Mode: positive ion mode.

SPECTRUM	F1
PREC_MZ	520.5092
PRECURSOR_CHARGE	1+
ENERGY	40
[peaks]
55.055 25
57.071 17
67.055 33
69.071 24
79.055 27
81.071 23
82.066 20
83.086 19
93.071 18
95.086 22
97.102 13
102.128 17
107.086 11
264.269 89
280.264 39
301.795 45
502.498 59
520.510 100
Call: Ion formula C34H66NO2+; adduct and structure open. RT 493 s.
Fragment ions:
- m/z 520.510 C34H66NO2+ (precursor)
- m/z 280.264 C18H34NO+
- m/z 107.086 C8H11+
- m/z 102.128 C6H16N+
- m/z 97.102 C7H13+
- m/z 95.086 C7H11+
- m/z 93.071 C7H9+
- m/z 83.086 C6H11+
- m/z 82.066 C5H8N+
- m/z 81.071 C6H9+
- m/z 79.055 C6H7+
- m/z 69.071 C5H9+
- m/z 67.055 C5H7+
- m/z 57.071 C4H9+
- m/z 55.055 C4H7+

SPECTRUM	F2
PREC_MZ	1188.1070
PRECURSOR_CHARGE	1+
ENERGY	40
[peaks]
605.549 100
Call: Ion formula probably C74H148NaO8+. This ion alone may not settle the call. Some main peaks are unassigned, so the spectrum may be mixed. RT 493 s.

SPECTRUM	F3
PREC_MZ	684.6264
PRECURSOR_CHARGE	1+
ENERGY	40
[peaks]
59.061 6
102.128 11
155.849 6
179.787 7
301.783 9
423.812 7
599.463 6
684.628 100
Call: Ion formula C43H83NNaO3+; adduct and structure open. This ion alone may not settle the call. RT 493 s.

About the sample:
Organism or sample type: Homo sapiens
Acquired on: Thermo Q Exactive HF hybrid Orbitrap
Strain: A549
Material: A549 cells
Treatment: mock infection (DMEM only)
Time: 4 days
Data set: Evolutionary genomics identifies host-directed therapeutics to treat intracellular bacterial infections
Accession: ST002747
